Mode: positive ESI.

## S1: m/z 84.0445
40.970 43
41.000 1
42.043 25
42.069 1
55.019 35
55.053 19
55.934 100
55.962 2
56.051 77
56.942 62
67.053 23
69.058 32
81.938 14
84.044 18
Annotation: Ion formula probably C4H6NO+. The call may need more than this one scan. Much of the strong signal is not assigned to this ion.

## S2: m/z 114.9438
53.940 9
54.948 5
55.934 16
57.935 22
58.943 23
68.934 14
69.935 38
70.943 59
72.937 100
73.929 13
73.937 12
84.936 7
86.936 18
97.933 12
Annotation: Likely inorganic or metal-containing ion. Estimated probability 0.80.

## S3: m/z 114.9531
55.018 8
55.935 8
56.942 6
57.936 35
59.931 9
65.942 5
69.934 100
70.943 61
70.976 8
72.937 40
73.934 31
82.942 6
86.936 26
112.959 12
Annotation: Likely inorganic or metal-containing ion. Estimated probability 0.80.

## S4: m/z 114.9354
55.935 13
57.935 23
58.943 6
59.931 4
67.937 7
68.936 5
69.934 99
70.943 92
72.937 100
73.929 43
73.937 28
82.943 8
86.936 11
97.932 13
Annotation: Likely inorganic or metal-containing ion. Estimated probability 0.80.

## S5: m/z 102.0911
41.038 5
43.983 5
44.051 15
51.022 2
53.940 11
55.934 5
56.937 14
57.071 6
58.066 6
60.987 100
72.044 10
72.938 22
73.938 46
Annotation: Fragments with one fitting formula: 72.044 C3H6NO+, 41.038 C3H5+.

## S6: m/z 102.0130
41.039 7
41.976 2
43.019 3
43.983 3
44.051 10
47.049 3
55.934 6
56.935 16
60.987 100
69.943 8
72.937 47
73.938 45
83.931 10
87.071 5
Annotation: Likely inorganic or metal-containing ion. Estimated probability 0.80.

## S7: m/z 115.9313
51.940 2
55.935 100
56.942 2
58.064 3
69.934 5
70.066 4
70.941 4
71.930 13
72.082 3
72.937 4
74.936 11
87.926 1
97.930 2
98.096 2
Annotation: Likely inorganic or metal-containing ion. Estimated probability 0.80.

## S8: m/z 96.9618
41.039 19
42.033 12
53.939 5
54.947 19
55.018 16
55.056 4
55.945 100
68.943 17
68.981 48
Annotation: Likely inorganic or metal-containing ion. Estimated probability 0.80.

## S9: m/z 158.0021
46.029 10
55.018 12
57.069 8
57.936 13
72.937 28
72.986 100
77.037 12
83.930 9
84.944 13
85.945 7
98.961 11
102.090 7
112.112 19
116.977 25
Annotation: Likely inorganic or metal-containing ion. This scan alone may not settle the call. Estimated probability 0.78.

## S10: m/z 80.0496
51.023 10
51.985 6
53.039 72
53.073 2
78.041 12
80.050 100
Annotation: Precursor loses HCN to 53.039. Fragments with one fitting formula: 51.023 C4H3+.

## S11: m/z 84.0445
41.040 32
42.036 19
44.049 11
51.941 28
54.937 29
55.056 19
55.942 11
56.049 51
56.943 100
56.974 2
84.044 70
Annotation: Ion formula probably C4H6NO+. The call may need more than this one scan.

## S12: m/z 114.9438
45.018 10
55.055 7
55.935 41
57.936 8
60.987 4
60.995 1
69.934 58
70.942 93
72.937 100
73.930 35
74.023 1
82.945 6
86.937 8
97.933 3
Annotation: Likely inorganic or metal-containing ion. Estimated probability 0.80.

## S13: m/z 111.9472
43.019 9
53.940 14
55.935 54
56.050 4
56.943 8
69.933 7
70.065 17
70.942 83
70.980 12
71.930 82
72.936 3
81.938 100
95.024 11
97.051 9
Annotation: Likely inorganic or metal-containing ion. Estimated probability 0.80.

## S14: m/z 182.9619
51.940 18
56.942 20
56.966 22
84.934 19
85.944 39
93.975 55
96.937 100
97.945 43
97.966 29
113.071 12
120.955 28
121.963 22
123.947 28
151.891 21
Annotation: Likely inorganic or metal-containing ion. Estimated probability 0.65.

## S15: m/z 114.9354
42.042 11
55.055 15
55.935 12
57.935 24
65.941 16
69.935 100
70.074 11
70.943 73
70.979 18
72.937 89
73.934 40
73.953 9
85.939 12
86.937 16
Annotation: Likely inorganic or metal-containing ion. Estimated probability 0.80.

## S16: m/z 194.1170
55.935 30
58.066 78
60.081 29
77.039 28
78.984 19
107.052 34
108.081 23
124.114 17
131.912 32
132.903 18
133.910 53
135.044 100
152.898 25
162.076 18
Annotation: Likely formula C11H15NO2 ([M+H]+, ion C11H16NO2+).

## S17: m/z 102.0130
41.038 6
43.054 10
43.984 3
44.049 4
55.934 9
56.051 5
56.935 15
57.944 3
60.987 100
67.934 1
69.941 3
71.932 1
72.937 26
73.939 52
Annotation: Likely inorganic or metal-containing ion. Estimated probability 0.80.

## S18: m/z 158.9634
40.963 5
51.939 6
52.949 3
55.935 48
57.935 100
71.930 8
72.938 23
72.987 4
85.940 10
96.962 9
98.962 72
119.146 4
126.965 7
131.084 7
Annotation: Likely inorganic or metal-containing ion. Estimated probability 0.80.

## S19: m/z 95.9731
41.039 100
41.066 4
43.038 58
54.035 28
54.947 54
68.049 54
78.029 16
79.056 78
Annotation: Likely inorganic or metal-containing ion. This scan alone may not settle the call. Estimated probability 0.78.

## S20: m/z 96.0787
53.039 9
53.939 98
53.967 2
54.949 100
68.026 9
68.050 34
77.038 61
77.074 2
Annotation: Fragments with one fitting formula: 53.039 C4H5+.

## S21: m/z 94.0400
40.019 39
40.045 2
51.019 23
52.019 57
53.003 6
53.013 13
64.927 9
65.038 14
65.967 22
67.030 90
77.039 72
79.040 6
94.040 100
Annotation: Ion formula probably C4H4N3+. The call may need more than this one scan.

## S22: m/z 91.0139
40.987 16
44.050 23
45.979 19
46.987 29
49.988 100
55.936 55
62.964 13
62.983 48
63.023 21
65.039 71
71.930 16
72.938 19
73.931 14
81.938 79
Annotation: Likely inorganic or metal-containing ion. Estimated probability 0.80.

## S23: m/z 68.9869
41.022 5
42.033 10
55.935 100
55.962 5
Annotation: Likely inorganic or metal-containing ion. Estimated probability 0.65.

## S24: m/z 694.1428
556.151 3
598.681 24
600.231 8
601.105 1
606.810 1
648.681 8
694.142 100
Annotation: Likely inorganic or metal-containing ion. Estimated probability 0.65.

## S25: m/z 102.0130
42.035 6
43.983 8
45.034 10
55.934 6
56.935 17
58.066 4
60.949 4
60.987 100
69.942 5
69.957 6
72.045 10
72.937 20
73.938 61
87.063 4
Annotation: Likely inorganic or metal-containing ion. Estimated probability 0.80.

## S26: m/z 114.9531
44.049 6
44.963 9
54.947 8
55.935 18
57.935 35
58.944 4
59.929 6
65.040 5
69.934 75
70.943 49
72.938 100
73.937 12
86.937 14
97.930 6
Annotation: Likely inorganic or metal-containing ion. Estimated probability 0.80.

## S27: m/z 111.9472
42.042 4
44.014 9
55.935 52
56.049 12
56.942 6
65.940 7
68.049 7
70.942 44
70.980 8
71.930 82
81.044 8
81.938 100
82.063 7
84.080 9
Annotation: Likely inorganic or metal-containing ion. Estimated probability 0.80.

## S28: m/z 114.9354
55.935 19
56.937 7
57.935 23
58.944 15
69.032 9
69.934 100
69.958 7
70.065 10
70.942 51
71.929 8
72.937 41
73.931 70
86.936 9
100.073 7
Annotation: Likely inorganic or metal-containing ion. Estimated probability 0.80.

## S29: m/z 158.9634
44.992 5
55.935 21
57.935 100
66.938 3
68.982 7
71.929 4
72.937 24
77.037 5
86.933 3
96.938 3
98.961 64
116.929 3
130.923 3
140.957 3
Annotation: Likely inorganic or metal-containing ion. Estimated probability 0.80.

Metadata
Sample origin: Homo sapiens
Mass spectrometer: 6545 Q-TOF LC/MS
Study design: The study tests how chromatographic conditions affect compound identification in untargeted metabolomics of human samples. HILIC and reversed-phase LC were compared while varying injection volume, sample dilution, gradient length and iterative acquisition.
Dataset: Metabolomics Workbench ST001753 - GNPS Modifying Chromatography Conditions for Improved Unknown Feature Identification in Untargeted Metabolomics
Keywords: GNPS
